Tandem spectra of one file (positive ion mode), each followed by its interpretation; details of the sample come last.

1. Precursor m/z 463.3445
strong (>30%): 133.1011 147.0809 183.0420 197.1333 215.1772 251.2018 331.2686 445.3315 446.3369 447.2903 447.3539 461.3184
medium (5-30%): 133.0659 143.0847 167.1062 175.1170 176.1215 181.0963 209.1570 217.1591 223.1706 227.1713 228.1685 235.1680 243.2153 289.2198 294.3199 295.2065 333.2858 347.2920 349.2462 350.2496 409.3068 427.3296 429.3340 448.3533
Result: Best ion formula, uncertain: C28H47O5+. This scan alone may not settle the call. RT = 558 s

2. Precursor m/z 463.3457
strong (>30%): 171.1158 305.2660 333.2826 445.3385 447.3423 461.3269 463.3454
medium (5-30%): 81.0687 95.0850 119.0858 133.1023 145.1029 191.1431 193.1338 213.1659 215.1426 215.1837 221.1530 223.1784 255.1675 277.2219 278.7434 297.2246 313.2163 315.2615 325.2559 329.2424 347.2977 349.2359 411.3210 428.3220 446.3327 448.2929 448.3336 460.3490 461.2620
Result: Best ion formula, uncertain: C28H47O5+. This scan alone may not settle the call. RT = 559 s

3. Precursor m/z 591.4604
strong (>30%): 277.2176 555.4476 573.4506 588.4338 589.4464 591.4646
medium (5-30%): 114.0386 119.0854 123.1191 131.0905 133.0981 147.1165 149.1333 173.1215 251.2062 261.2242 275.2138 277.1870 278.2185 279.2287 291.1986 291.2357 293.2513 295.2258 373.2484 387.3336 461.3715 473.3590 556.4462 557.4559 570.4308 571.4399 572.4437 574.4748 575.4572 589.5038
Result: Composition C36H63O6+; not identified further. RT = 560 s

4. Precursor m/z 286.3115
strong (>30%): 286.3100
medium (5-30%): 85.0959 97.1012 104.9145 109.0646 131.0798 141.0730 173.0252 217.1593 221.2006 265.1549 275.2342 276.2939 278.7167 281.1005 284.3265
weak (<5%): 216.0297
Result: Best ion formula, uncertain: C18H40NO+. This scan alone may not settle the call. RT = 560 s

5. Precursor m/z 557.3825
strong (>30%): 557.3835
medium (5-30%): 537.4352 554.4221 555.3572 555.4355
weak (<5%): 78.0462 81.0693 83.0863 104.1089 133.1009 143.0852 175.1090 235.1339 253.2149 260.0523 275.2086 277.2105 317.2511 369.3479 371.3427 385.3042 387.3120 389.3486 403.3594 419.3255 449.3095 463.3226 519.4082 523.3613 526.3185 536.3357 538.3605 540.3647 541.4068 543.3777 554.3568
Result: Best ion formula, uncertain: C32H54NaO6+. This scan alone may not settle the call. RT = 561 s

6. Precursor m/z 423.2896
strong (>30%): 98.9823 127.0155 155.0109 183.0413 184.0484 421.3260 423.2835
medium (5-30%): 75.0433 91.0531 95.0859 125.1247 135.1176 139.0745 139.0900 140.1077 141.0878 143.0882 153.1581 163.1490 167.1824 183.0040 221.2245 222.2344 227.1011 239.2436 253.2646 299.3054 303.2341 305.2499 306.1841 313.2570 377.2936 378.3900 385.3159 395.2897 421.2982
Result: C21H44O6P+; most likely C21H43O6P as [M+H]+. No structure assigned. This scan alone may not settle the call. RT = 561 s.
Annotated peaks: 423.2835: precursor; 395.2897: C20H44O5P+ (loss of CO); 305.2499: C20H33O2+; 303.2341: C20H31O2+; 221.2245: C16H29+; 183.0413: C5H12O5P+; 183.0040: C4H8O6P+; 163.1490: C12H19+; 139.0745: C8H11O2+; 135.1176: C10H15+; 127.0155: C2H8O4P+; 95.0859: C7H11+; 91.0531: C7H7+; 75.0433: C3H7O2+
Structure candidates for C21H43O6P [M+H]+, most likely first: CCCCCCCCCCCCCCCC1OCC(COP(=O)(OC)OC)O1 0.20; 2,3-dihydroxypropyl [(Z)-octadec-9-enyl] hydrogen phosphate, CCCCCCCCC=CCCCCCCCCOP(=O)(O)OCC(O)CO 0.04; something else 0.76

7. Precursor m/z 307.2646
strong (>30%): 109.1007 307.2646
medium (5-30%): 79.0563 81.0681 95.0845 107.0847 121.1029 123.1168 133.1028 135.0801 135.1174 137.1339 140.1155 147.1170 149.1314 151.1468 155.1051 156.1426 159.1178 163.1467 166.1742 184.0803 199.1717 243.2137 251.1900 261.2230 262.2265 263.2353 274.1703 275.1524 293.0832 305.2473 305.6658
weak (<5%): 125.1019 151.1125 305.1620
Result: Probably FA 18:3 ethyl ester, C20H34O2, as [M+H]+. RT = 562 s.
Annotated peaks: 307.2646: precursor; 263.2353: C18H31O+ (loss of C2H4O); 261.2230: C18H29O+ (loss of C2H6O); 163.1467: C12H19+; 159.1178: C12H15+; 155.1051: C9H15O2+; 151.1468: C11H19+; 151.1125: C10H15O+; 149.1314: C11H17+; 147.1170: C11H15+; 137.1339: C10H17+; 135.1174: C10H15+; 135.0801: C9H11O+; 133.1028: C10H13+; 123.1168: C9H15+; 109.1007: C8H13+; 107.0847: C8H11+; 95.0845: C7H11+; 81.0681: C6H9+

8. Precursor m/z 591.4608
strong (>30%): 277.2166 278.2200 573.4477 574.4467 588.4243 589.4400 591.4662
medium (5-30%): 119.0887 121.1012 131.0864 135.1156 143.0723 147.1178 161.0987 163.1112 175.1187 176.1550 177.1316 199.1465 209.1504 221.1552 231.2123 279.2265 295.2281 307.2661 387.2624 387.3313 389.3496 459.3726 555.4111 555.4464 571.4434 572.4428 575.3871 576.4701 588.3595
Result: Best ion formula, uncertain: C36H63O6+. RT = 562 s

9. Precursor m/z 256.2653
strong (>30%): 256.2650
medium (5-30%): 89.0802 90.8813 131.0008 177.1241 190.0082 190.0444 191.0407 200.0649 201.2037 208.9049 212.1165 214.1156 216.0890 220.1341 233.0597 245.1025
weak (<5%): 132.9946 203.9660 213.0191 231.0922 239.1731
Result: Best ion formula, uncertain: C16H34NO+. This scan alone may not settle the call. RT = 562 s

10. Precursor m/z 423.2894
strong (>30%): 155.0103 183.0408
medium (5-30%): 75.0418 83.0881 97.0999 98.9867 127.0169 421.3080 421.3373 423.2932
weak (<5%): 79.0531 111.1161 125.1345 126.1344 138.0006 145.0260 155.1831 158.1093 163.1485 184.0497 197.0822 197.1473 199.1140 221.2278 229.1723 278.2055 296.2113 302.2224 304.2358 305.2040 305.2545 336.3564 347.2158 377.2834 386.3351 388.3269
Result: C21H44O6P+; most likely C21H43O6P as [M+H]+. No structure assigned. This scan alone may not settle the call. RT = 563 s.
Annotated peaks: 183.0408: C5H12O5P+; 155.0103: C3H8O5P+; 97.0999: C7H13+
Structure candidates for C21H43O6P [M+H]+, most likely first: CCCCCCCCCCCCCCCC1OCC(COP(=O)(OC)OC)O1 0.20; 2,3-dihydroxypropyl [(Z)-octadec-9-enyl] hydrogen phosphate, CCCCCCCCC=CCCCCCCCCOP(=O)(O)OCC(O)CO 0.04; something else 0.76

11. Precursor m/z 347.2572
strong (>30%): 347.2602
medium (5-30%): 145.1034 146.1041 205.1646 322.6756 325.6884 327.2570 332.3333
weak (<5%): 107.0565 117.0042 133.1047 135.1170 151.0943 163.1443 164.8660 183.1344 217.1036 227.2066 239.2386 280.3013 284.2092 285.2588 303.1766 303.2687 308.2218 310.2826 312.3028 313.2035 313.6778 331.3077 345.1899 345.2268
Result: Best ion formula, uncertain: C22H35O3+. This scan alone may not settle the call. RT = 564 s

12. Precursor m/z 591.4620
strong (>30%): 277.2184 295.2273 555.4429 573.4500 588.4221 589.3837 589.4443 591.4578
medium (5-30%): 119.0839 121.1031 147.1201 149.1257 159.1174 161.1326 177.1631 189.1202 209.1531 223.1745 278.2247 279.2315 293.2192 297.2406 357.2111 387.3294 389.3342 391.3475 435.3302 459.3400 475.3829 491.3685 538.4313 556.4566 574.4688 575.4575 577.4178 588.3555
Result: Best ion formula, uncertain: C36H63O6+. RT = 565 s

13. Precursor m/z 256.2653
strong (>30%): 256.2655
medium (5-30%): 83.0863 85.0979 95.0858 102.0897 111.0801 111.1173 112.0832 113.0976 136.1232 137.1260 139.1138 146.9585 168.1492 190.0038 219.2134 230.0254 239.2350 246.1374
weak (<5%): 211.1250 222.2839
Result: Best ion formula, uncertain: C16H34NO+. This scan alone may not settle the call. RT = 567 s

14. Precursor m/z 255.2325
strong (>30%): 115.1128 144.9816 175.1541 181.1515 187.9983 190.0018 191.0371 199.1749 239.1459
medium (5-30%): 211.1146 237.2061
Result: Composition C16H31O2+; not identified further. This scan alone may not settle the call. Some main peaks are unassigned, so the spectrum may be mixed. RT = 568 s

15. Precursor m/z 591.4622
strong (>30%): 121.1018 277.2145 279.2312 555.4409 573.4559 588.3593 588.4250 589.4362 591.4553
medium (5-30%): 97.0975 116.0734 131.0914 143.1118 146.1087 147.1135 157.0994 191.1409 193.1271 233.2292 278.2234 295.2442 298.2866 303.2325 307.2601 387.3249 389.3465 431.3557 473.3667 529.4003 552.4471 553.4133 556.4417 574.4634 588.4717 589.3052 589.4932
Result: Best ion formula, uncertain: C36H63O6+. RT = 568 s.
Annotated peaks: 591.4553: precursor; 573.4559: C36H61O5+ (loss of H2O); 555.4409: C36H59O4+ (loss of 2 H2O); 473.3667: C30H49O4+; 431.3557: C28H47O3+; 387.3249: C26H43O2+; 307.2601: C20H35O2+; 303.2325: C20H31O2+; 295.2442: C22H31+; 279.2312: C18H31O2+; 277.2145: C18H29O2+; 191.1409: C13H19O+; 157.0994: C12H13+; 121.1018: C9H13+

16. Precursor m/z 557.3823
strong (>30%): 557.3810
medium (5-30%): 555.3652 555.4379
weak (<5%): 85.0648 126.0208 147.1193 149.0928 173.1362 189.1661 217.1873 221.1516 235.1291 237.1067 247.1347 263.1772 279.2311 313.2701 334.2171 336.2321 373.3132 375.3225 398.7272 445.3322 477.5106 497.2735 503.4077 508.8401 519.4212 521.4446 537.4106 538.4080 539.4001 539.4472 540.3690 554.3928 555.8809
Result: Best ion formula, uncertain: C32H54NaO6+. This scan alone may not settle the call. RT = 569 s

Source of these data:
Organism: Mus musculus
Acquired on: maXis
Genotype: Cd8a knockout
Health: NASH, obesity, CD8KO
Strain: C57Bl/6
Treatment: high-fat diet
Antibiotics: none
Time: 6 months
Extract: ethanol-water (9:1)
Method: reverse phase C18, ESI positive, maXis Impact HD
Material: feces
Study: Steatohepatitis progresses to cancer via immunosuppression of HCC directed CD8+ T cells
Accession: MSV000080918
